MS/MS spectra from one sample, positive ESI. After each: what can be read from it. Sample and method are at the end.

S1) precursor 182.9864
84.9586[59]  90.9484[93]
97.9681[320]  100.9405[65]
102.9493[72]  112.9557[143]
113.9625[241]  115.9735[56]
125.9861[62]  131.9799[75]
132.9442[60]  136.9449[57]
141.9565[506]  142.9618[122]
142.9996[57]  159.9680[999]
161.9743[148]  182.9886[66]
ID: Likely inorganic or metal-containing ion. (p = 0.80). Eluted at 1.5 min.

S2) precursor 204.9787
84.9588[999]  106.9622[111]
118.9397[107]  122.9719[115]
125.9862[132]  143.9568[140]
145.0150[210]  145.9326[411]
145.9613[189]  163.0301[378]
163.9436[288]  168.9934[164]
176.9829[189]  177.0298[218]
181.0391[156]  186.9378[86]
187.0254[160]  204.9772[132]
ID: Likely inorganic or metal-containing ion. (p = 0.65). Eluted at 1.5 min.

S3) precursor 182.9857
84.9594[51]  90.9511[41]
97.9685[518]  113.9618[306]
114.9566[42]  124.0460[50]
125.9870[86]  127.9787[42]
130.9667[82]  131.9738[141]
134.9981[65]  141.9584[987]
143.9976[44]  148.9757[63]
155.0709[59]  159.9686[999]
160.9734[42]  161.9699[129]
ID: Likely inorganic or metal-containing ion. (p = 0.80). Eluted at 1.5 min.

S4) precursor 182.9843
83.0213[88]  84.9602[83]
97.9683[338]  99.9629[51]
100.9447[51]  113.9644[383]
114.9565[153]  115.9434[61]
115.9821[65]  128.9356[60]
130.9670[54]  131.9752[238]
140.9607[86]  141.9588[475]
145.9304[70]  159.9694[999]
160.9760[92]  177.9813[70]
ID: Likely inorganic or metal-containing ion. (p = 0.80). Eluted at 1.6 min.

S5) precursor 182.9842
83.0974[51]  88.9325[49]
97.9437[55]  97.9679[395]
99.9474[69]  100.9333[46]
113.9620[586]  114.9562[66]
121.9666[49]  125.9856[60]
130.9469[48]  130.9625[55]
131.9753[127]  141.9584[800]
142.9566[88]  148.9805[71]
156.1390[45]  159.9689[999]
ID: Likely inorganic or metal-containing ion. (p = 0.80). Eluted at 1.6 min.

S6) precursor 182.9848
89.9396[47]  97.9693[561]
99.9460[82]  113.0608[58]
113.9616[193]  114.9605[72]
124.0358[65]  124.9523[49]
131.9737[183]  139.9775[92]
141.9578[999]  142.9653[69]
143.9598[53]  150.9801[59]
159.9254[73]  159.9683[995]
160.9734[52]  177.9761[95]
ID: Likely inorganic or metal-containing ion. (p = 0.80). Eluted at 1.6 min.

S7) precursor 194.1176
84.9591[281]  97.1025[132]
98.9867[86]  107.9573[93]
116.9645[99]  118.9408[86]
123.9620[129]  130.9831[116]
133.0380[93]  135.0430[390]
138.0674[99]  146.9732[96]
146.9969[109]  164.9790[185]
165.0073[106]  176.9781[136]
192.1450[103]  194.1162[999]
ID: The ion is C11H16NO2+. A better scan would help confirm this. Eluted at 1.6 min.

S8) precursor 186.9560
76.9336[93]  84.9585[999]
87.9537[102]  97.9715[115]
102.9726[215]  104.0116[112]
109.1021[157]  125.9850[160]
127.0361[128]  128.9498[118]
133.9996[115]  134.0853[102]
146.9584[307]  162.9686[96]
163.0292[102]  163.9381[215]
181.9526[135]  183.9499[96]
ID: Likely inorganic or metal-containing ion. (p = 0.65). Eluted at 1.7 min.

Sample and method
MS platform: maXis 4G
Study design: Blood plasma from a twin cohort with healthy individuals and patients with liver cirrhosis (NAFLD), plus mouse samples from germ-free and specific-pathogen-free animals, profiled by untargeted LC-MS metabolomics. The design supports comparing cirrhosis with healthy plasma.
Run type: blank
Study: Nobel twin study blood plasma
Repository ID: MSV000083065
